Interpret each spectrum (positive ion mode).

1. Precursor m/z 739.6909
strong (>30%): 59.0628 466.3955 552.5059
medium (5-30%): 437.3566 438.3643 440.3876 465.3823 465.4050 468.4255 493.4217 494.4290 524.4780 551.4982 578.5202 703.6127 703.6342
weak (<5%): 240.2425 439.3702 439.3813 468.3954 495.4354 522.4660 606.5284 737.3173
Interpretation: Ion formula probably C45H91N2O5+. Another ion of the same compound would help confirm this. Retention 580 s.

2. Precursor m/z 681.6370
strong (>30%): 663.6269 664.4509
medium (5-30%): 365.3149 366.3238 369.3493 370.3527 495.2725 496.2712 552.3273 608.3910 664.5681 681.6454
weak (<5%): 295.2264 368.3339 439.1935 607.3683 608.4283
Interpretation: Composition C43H85O5+; not identified further. Much of the strong signal is not assigned to this ion. Retention 583 s.

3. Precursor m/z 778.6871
strong (>30%): 778.6880 [C48H92NO6+ (precursor)]
medium (5-30%): 479.4065 481.4218 505.4250 [C32H57O4+] 507.4383 519.4417 [C33H59O4+] 521.4555 [C33H61O4+] 522.5234 [C34H68NO2+] 533.4553 [C34H61O4+] 535.4717 [C34H63O4+] 561.4911 [C36H65O4+] 575.5049 [C37H67O4+] 743.6224
weak (<5%): 221.0494 263.2401 284.2957 [C18H38NO+] 461.2899 473.3309 491.3397 491.4085 [C31H55O4+] 493.4223 495.4436 [C31H59O4+] 504.5121 [C34H66NO+] 523.4695 540.5382 [C34H70NO3+] 547.4670 549.4762 563.5038 [C36H67O4+] 577.5154 589.5255 591.5203 603.5328 [C39H71O4+] 725.6122 760.7496 761.6265 761.6619 [C48H89O6+ (NH3 lost)]
Interpretation: Composition C48H92NO6+; not identified further. Likely class: Glycerolipids. Retention 587 s.

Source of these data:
Species: Homo sapiens
Clinical group: bipolar disorder (type I)
Method: positive mode QTOF
Material: fasted plasma
Data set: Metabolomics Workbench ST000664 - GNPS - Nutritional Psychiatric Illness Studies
